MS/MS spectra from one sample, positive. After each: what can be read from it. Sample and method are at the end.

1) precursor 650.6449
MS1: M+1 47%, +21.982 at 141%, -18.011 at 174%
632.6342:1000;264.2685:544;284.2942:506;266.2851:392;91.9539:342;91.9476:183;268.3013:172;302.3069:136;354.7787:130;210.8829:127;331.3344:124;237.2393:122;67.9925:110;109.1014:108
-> C42H84NO3+; most likely C42H83NO3 as [M+H]+. No structure assigned. Likely class: Sphingolipids. Observed at 1023 s. Energy setting: 27.5.
Annotated peaks: 109.1014 = C8H13+; 264.2685 = C18H34N+; 266.2851 = C18H36N+; 268.3013 = C18H38N+; 284.2942 = C18H38NO+; 302.3069 = C18H40NO2+; 331.3344 = C24H43+; 632.6342 = C42H82NO2+ loss of H2O

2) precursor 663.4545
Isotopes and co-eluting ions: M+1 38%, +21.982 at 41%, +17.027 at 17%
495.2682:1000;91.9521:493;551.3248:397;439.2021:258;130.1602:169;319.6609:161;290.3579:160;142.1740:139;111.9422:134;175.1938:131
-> Composition C42H64O4P+; not identified further. This scan alone may not settle the call. Observed at 1023 s. Energy setting: 27.5.

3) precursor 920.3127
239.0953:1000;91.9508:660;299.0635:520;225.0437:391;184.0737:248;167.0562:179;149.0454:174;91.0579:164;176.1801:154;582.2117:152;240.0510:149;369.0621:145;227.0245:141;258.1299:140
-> Reads as siloxane background ion. Observed at 1025 s. Energy setting: 27.5.

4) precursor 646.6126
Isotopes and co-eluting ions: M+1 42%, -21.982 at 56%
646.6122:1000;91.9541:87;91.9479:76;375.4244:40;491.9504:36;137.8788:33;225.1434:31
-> Reads as inorganic or metal-containing ion. Observed at 1030 s. Energy setting: 27.5.

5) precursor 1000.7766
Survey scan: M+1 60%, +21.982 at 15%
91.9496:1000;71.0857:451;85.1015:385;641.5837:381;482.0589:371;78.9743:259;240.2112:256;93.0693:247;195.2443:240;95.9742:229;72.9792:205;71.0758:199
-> By mass alone: 85.1015 C6H13+, 71.0857 C5H11+. Observed at 1030 s. Energy setting: 27.5.

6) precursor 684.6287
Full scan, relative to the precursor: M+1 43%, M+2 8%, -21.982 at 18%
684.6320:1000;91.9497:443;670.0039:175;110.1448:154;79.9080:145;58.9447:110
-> Reads as inorganic or metal-containing ion. Observed at 1032 s. Energy setting: 27.5.

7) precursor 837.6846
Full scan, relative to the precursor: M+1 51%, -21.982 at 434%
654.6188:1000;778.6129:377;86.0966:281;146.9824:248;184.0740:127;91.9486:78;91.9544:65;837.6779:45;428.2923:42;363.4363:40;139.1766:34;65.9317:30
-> Probably SM 42:1;O2, C47H95N2O6P, as [M+Na]+. Observed at 1034 s. Energy setting: 27.5.
Annotated peaks: 86.0966 = C5H12N+; 146.9824 = C2H5NaO4P+; 778.6129 = C44H86NNaO6P+ loss of C3H9N; 837.6779 = C47H95N2NaO6P+ precursor

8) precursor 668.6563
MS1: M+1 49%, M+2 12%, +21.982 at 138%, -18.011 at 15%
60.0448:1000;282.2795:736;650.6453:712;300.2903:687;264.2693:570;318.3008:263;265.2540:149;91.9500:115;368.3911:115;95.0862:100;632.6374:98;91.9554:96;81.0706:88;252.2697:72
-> A weak lead: Cer 42:0;O3, C42H85NO4, [M+H]+. Observed at 1040 s. Energy setting: 27.5.
Annotated peaks: 60.0448 = C2H6NO+; 81.0706 = C6H9+; 95.0862 = C7H11+; 252.2697 = C17H34N+; 264.2693 = C18H34N+; 265.2540 = C18H33O+; 282.2795 = C18H36NO+; 300.2903 = C18H38NO2+; 318.3008 = C18H40NO3+; 368.3911 = C24H50NO+; 632.6374 = C42H82NO2+ loss of 2 H2O; 650.6453 = C42H84NO3+ loss of H2O

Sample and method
Source: Mus musculus
Mass spectrometer: Thermo Q Exactive Orbitrap
Run details: medium: high-fat diet; treatment: dimethyl fumarate; material: blood plasma; diet: HFD; sample source: Plasma; chromatography: Reversed phase; Thermo Acclaim C30 (150 x 2.1mm,3um)
Dataset: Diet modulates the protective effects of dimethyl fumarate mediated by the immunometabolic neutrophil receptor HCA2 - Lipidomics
